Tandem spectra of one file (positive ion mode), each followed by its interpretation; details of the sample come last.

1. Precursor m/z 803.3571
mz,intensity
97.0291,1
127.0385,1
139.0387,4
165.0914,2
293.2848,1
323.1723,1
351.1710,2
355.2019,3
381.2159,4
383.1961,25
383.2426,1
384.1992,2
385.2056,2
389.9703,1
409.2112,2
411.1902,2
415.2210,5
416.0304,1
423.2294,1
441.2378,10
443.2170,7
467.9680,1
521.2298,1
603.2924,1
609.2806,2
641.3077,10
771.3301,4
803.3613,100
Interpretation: Losses from the precursor: CH4O to 771.3301. Small ions: 165.0914 C10H13O2+, 139.0387 C7H7O3+. tR 292 s.

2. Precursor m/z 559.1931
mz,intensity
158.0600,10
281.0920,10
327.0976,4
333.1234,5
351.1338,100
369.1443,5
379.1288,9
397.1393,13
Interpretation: C27H31N2O11+; most likely C27H30N2O11 as [M+H]+. No structure assigned. tR 292 s.
Structure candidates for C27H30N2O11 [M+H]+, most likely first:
  C=CC1C(OC2OC(CO)C(O)C(O)C2O)OC=C2C(=O)N3C(C(=O)O)CC4(C(=O)Nc5ccccc54)C3CC21: 46%
  other: 54%
Assigned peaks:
  158.0600 C10H8NO+
  281.0920 C16H13N2O3+
  333.1234 C20H17N2O3+
  351.1338 C20H19N2O4+
  369.1443 C20H21N2O5+ loss of C7H10O6
  379.1288 C21H19N2O5+ loss of C6H12O6
  397.1393 C21H21N2O6+ loss of C6H10O5

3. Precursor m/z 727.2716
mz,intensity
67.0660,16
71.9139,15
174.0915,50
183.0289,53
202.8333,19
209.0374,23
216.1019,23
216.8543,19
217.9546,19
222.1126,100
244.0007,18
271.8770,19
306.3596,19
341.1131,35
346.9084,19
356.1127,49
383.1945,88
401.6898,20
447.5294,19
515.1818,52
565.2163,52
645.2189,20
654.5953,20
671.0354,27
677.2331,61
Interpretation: Best ion formula, uncertain: C36H43N2O14+. A better scan would help confirm this. tR 292 s.
Assigned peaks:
  174.0915 C11H12NO+
  183.0289 C8H7O5+
  216.1019 C13H14NO2+
  222.1126 C12H16NO3+
  341.1131 C18H17N2O5+
  356.1127 C19H18NO6+
  383.1945 C19H29NO7+•
  515.1818 C29H27N2O7+
  565.2163 C27H35NO12+•
  645.2189 C32H37O14+ loss of C4H6N2
  677.2331 C35H37N2O12+ loss of CH6O2

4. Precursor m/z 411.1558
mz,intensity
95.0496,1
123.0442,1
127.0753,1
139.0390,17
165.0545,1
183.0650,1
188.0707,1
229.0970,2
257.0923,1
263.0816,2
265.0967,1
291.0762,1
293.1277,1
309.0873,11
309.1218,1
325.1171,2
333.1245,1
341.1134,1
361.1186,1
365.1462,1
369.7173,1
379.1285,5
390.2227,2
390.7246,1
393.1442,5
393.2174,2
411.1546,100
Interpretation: Best ion formula, uncertain: C22H23N2O6+. tR 293 s.
Assigned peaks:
  95.0496 C6H7O+
  123.0442 C7H7O2+
  127.0753 C7H11O2+
  139.0390 C7H7O3+
  183.0650 C9H11O4+
  188.0707 C11H10NO2+
  229.0970 C13H13N2O2+ loss of C9H10O4
  257.0923 C14H13N2O3+ loss of C8H10O3
  263.0816 C16H11N2O2+ loss of C6H12O4
  291.0762 C17H11N2O3+ loss of C5H12O3
  309.0873 C17H13N2O4+ loss of C5H10O2
  333.1245 C20H17N2O3+ loss of C2H6O3
  341.1134 C18H17N2O5+ loss of C4H6O
  361.1186 C21H17N2O4+ loss of CH6O2
  379.1285 C21H19N2O5+ loss of CH4O
  393.1442 C22H21N2O5+ loss of H2O
  411.1546 C22H23N2O6+ precursor

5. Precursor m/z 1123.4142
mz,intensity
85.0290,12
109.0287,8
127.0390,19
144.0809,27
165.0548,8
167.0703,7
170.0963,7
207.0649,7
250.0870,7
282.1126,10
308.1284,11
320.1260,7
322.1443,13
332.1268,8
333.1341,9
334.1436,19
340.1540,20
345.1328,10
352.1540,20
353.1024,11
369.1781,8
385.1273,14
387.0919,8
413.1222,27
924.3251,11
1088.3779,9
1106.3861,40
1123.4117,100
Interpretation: Losses from the precursor: NH3 to 1106.3861, H2O + NH3 to 1088.3779. Small ions: 170.0963 C12H12N+, 144.0809 C10H10N+, 127.0390 C6H7O3+, 109.0287 C6H5O2+, 85.0290 C4H5O2+. tR 295 s.

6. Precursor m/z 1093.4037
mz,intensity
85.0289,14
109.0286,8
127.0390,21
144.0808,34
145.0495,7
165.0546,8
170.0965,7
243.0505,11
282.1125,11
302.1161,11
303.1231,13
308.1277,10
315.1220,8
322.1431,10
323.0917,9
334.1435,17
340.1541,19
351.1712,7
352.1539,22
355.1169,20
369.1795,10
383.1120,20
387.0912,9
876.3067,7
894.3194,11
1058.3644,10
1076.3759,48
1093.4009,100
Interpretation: Losses from the precursor: NH3 to 1076.3759. Small ions: 170.0965 C12H12N+, 145.0495 C6H9O4+, 144.0808 C10H10N+, 127.0390 C6H7O3+, 109.0286 C6H5O2+, 85.0289 C4H5O2+. tR 296 s.

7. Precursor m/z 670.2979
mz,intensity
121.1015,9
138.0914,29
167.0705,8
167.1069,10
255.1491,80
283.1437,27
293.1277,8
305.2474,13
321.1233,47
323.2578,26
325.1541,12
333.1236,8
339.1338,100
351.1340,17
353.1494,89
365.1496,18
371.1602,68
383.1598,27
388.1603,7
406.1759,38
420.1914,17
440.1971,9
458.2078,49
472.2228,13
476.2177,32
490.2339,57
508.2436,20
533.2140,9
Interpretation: Ranked ion formulas (unconfirmed): C34H44N3O11+ 0.12. Losses from the precursor: C6H12O6 to 490.2339. Small ions: 167.1069 C10H15O2+, 167.0705 C9H11O3+, 138.0914 C8H12NO+, 121.1015 C9H13+. tR 297 s.

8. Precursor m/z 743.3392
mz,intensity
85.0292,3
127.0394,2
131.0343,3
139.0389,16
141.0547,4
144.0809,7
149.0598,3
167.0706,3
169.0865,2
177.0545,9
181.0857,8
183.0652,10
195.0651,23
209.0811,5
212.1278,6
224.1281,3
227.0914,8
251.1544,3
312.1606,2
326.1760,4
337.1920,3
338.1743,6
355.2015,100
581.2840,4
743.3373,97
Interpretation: Ranked ion formulas (unconfirmed): C38H51N2O13+ 0.16. Small ions: 144.0809 C10H10N+, 139.0389 C7H7O3+. tR 300 s.

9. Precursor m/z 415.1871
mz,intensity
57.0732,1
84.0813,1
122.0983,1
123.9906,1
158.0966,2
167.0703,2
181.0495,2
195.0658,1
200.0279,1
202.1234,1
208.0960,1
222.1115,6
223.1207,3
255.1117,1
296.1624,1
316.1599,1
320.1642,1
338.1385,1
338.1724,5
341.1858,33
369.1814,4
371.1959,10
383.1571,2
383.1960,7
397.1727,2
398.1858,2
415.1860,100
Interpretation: Best ion formula, uncertain: C22H27N2O6+. tR 301 s.
Assigned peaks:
  158.0966 C11H12N+
  167.0703 C9H11O3+
  181.0495 C9H9O4+
  341.1858 C20H25N2O3+ loss of C2H2O3
  369.1814 C21H25N2O4+ loss of CH2O2
  371.1959 C21H27N2O4+ loss of CO2
  415.1860 C22H27N2O6+ precursor

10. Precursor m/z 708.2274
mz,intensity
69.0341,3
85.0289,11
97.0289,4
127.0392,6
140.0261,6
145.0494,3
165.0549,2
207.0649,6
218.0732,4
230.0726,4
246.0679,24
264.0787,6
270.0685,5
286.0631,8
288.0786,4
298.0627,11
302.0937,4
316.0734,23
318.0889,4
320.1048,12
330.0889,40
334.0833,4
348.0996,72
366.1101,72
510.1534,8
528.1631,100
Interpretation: Ranked ion formulas (unconfirmed): C29H43NO17P+ 0.20. Losses from the precursor: C6H12O6 to 528.1631. Small ions: 127.0392 C6H7O3+, 85.0289 C4H5O2+. tR 301 s.

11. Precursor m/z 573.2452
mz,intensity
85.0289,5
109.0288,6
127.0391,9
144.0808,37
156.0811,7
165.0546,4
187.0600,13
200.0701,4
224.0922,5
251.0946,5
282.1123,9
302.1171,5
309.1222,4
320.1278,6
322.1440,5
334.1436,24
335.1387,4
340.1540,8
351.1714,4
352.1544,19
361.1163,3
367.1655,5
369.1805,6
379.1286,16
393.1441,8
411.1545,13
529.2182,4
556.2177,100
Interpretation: Ranked ion formulas (unconfirmed): C29H37N2O10+ 0.61; C30H41N2O5S2+ 0.20; C26H39N4NaO7P+ 0.08. Assuming C29H37N2O10+: assigned ions: 556.2177 C29H34NO10+, 411.1545 C22H23N2O6+, 393.1441 C22H21N2O5+, 379.1286 C21H19N2O5+, 369.1805 C21H25N2O4+, 367.1655 C21H23N2O4+, 352.1544 C21H22NO4+, 340.1540 C20H22NO4+, 334.1436 C21H20NO3+, 322.1440 C20H20NO3+, 320.1278 C20H18NO3+, 302.1171 C20H16NO2+, 282.1123 C17H16NO3+, 224.0922 C11H14NO4+, 200.0701 C12H10NO2+, 187.0600 C8H11O5+, 156.0811 C11H10N+, 144.0808 C10H10N+, 127.0391 C6H7O3+, 109.0288 C6H5O2+, 85.0289 C4H5O2+. Losses from the precursor: NH3 to 556.2177. tR 301 s.

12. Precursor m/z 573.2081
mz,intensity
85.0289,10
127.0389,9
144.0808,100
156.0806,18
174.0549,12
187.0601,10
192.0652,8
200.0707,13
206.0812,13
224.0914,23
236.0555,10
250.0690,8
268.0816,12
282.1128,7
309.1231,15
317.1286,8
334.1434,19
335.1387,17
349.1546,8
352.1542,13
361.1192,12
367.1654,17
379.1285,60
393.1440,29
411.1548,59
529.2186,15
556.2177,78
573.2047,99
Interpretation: Losses from the precursor: CO2 to 529.2186, C6H10O5 to 411.1548, C6H12O6 to 393.1440. Small ions: 156.0806 C11H10N+, 144.0808 C10H10N+, 127.0389 C6H7O3+, 85.0289 C4H5O2+. tR 301 s.

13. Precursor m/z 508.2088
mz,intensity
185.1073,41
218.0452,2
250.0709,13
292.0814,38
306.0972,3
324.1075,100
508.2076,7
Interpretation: Best ion formula, uncertain: C27H30N3O7+. Another ion of the same compound would help confirm this. tR 305 s.
Assigned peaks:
  185.1073 C12H13N2+
  250.0709 C12H12NO5+
  292.0814 C14H14NO6+
  324.1075 C15H18NO7+ loss of C12H12N2
  508.2076 C27H30N3O7+ precursor

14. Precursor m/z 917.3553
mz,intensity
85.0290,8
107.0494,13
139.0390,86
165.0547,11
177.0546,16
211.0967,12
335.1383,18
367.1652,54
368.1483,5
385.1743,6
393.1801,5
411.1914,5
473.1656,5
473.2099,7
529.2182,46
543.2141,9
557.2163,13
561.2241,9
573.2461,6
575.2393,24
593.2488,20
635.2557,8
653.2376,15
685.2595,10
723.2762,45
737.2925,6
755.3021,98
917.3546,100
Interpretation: Losses from the precursor: C6H10O5 to 755.3021, C12H20O10 to 593.2488. Small ions: 139.0390 C7H7O3+, 107.0494 C7H7O+. tR 306 s.

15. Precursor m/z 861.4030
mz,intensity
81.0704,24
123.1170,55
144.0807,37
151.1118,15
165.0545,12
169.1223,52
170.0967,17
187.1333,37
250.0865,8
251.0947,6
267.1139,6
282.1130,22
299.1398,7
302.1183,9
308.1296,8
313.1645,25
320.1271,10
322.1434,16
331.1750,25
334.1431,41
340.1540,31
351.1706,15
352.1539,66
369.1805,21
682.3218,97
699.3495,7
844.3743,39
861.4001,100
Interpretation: Small ions: 170.0967 C12H12N+, 169.1223 C10H17O2+, 151.1118 C10H15O+, 144.0807 C10H10N+, 123.1170 C9H15+, 81.0704 C6H9+. tR 306 s.

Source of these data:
Species: Hedera canariensis
MS platform: Orbitrap Fusion
This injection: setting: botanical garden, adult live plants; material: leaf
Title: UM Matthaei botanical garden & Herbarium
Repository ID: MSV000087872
